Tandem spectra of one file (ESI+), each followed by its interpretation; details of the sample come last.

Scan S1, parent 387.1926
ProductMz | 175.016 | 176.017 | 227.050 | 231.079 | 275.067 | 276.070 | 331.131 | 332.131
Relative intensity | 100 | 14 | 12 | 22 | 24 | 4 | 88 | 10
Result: Best ion formula, uncertain: C21H27N2O5+. This scan alone may not settle the call. tR 5.7 min.

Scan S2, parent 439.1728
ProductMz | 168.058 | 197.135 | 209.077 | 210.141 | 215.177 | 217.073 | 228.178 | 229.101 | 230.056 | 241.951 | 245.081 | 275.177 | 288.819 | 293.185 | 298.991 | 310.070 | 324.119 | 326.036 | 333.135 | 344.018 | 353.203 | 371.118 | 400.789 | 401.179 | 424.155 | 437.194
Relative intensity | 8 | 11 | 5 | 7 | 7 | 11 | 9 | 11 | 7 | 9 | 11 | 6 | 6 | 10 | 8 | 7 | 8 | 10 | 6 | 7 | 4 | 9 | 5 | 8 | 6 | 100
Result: Ion formula C23H28NaO7+; adduct and structure open. This ion alone may not settle the call. Much of the strong signal is not assigned to this ion. tR 5.8 min.

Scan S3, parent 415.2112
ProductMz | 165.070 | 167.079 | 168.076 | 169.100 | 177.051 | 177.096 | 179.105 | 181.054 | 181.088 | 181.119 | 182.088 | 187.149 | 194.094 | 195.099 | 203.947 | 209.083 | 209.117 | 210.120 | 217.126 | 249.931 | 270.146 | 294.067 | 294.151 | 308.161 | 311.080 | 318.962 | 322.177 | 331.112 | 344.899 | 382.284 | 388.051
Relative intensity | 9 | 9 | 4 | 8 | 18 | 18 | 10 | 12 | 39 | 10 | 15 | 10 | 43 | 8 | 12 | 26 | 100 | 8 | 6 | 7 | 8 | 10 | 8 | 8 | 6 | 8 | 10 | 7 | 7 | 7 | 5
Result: Ion C24H31O6+, likely [M+H]+ of C24H30O6; structure open. tR 5.8 min.
Fragment ions: 165.070 C13H9+; 187.149 C14H19+; 194.094 C11H14O3+•; 209.117 C12H17O3+

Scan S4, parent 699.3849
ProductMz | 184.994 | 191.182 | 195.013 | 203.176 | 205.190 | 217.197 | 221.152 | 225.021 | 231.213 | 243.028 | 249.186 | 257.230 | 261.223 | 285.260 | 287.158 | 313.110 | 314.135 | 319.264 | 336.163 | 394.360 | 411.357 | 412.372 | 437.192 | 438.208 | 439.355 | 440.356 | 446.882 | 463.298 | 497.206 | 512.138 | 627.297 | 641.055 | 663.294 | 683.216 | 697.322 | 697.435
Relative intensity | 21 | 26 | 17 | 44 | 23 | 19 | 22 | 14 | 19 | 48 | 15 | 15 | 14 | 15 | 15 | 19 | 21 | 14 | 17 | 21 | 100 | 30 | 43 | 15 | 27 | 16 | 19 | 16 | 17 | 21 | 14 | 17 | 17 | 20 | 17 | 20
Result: Best ion formula, uncertain: C36H60O11P+. This scan alone may not settle the call. tR 5.9 min.

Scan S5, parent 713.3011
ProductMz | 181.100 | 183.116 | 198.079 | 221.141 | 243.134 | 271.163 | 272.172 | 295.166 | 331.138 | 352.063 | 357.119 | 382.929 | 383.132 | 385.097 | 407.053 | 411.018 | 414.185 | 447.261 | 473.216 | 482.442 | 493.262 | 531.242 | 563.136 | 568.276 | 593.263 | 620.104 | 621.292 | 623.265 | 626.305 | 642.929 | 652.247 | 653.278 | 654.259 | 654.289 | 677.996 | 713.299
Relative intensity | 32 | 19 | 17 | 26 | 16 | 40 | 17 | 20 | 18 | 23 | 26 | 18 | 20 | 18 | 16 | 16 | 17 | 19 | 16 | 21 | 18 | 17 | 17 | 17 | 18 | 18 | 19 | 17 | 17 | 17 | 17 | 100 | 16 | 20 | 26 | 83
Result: Best ion formula, uncertain: C34H49O16+. tR 5.9 min.

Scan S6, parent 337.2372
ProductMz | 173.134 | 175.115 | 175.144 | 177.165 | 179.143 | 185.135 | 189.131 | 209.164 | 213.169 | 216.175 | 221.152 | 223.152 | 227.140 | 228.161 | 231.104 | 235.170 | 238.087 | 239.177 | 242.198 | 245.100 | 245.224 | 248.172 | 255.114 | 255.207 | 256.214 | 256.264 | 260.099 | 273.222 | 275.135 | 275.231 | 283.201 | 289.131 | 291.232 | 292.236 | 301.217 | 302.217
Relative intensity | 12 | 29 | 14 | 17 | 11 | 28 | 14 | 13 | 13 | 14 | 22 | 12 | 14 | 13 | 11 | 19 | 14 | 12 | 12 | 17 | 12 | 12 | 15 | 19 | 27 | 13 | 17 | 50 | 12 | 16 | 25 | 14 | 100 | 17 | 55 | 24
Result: Ion C20H33O4+, likely [M+H]+ of C20H32O4; structure open. Much of the strong signal is not assigned to this ion. tR 6.0 min.

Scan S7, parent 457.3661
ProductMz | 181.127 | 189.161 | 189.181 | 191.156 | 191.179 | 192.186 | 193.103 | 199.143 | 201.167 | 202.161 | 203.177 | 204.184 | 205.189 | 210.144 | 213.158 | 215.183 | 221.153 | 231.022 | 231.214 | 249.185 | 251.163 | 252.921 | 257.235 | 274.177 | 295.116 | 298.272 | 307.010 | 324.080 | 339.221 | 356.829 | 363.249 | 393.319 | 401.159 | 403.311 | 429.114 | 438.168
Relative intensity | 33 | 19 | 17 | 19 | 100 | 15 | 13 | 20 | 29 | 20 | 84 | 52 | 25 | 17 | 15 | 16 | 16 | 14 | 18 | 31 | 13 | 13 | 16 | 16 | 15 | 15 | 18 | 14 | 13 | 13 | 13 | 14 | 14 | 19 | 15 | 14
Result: Ion formula C30H49O3+; adduct and structure open. Much of the strong signal is not assigned to this ion. tR 6.2 min.

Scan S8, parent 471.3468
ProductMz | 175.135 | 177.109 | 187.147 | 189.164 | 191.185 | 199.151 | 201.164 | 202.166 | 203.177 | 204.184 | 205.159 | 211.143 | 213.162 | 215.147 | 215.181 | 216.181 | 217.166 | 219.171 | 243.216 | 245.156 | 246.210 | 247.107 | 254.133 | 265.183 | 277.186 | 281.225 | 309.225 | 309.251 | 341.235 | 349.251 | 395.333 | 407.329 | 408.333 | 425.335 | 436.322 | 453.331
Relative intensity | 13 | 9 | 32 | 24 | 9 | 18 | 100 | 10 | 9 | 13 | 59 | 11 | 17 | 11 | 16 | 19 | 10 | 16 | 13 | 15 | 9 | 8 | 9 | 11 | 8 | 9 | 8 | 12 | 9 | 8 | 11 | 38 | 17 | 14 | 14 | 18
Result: Ion formula C30H47O4+; adduct and structure open. tR 6.2 min.

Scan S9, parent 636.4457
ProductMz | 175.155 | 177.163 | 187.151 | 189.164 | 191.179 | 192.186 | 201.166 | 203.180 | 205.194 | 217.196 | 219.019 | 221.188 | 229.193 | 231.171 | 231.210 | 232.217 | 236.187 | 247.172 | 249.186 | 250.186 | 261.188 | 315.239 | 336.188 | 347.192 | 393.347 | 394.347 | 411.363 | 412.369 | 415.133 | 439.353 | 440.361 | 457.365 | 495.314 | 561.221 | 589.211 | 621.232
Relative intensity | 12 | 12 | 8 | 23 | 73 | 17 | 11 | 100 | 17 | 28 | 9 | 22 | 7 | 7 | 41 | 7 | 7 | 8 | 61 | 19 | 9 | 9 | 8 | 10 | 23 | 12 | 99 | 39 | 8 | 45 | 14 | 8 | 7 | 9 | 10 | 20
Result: Likely CC1(C)CCC2(C(=O)OC3OC(CO)C(O)C(O)C3O)CCC3(C)C(=CCC4C5(C)CCC(O)C(C)(C)C5CCC43C)C2C1 or a close isomer (C36H58O8, [M+NH4]+). Class: Prenol lipids. tR 6.3 min.
Fragment ions: 177.163 C13H21+; 189.164 C14H21+; 191.179 C14H23+; 203.180 C15H23+; 205.194 C15H25+; 217.196 C16H25+; 231.210 C17H27+; 394.347 C28H44N+; 411.363 C29H47O+; 412.369 C29H48O+•; 457.365 C30H49O3+

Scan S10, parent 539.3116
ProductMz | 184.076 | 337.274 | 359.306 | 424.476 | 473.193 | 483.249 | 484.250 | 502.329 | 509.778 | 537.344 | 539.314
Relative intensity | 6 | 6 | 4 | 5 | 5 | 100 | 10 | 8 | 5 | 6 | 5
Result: Precursor loses C4H8 to 483.249. Tentative formulas, best first: C31H43N2O6+ (score 0.13, explains 42%). tR 6.4 min.

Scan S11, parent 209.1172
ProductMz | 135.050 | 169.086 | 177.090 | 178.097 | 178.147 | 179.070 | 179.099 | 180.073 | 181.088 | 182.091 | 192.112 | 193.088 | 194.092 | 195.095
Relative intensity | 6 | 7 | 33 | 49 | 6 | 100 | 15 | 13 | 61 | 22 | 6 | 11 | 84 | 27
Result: Best ion formula, uncertain: C12H17O3+. The call may need more than this one scan. Much of the strong signal is not assigned to this ion. tR 6.7 min.

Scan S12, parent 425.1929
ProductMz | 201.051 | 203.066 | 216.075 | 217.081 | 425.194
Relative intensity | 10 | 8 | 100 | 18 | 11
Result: Ion C23H30NaO6+, likely [M+Na]+ of C23H30O6; structure open. This scan alone may not settle the call. tR 6.7 min.
Fragment ions: 201.051 C10H10NaO3+; 216.075 C11H13NaO3+•; 425.194 precursor
Possible structures for C23H30O6 [M+Na]+ (probability): 30% C=CCc1cc(OC)c(OC(C)C(OCC)c2ccc(O)c(OC)c2)c(OC)c1; 26% C=CCc1cc(OC)c(OC(C)Cc2cc(OC)c(OC)c(OC)c2)c(OC)c1; 44% other

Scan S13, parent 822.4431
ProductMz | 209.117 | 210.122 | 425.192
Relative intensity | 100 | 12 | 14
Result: Best ion formula, uncertain: C46H64NO12+. This ion alone may not settle the call. tR 6.7 min.
Fragment ions: 209.117 C12H17O3+

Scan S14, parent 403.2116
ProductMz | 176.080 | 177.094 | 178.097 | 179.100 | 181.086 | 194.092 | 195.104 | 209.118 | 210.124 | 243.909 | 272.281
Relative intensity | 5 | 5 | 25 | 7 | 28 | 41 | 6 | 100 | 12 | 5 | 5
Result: Ion C23H31O6+, likely [M+H]+ of C23H30O6; structure open. This scan alone may not settle the call. tR 6.7 min.
Fragment ions: 181.086 C10H13O3+; 209.118 C12H17O3+
Possible structures for C23H30O6 [M+H]+ (probability): 36% C=CCc1cc(OC)c(OC(C)Cc2cc(OC)c(OC)c(OC)c2)c(OC)c1; 12% CC=Cc1cc(OC)c(OC(C)Cc2cc(OC)c(OC)c(OC)c2)c(OC)c1; 52% other

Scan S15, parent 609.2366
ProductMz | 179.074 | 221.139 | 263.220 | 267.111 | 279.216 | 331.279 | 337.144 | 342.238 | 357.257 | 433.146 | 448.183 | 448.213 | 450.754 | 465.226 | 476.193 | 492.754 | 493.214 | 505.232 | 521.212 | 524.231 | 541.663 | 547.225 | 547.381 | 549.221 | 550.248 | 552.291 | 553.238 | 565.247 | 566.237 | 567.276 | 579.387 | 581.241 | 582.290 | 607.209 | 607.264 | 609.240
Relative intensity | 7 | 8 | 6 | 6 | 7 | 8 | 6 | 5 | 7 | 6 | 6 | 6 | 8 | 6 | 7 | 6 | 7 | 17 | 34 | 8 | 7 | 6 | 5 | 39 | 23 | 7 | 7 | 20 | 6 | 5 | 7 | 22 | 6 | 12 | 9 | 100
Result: Precursor loses CO to 581.241, CO2 to 565.247. tR 6.9 min.

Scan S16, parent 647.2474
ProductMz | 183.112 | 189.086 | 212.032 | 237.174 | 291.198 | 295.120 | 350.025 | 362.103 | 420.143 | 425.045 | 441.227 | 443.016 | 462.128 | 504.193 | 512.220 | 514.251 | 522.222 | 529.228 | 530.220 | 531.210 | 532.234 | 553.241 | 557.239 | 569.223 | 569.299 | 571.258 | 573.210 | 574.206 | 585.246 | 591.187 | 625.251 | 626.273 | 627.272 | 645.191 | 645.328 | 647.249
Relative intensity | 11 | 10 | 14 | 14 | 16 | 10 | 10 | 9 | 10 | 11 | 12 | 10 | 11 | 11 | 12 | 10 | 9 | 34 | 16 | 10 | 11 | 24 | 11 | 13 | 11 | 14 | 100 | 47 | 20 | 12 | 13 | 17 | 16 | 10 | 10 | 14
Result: Best ion formula, uncertain: C35H36N4NaO7+. This ion alone may not settle the call. tR 6.9 min.
Fragment ions: 183.112 C9H15N2O2+; 212.032 C10H7NNaO3+; 291.198 C21H25N+•; 362.103 C21H16NO5+; 532.234 C31H34NO7+; 569.223 C31H34N2NaO7+ (C4H2N2 lost); 574.206 C33H31N2NaO6+•; 585.246 C34H34N4NaO4+ (CH2O3 lost); 647.249 precursor

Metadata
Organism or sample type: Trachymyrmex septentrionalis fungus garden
Instrument: maXis
Sample: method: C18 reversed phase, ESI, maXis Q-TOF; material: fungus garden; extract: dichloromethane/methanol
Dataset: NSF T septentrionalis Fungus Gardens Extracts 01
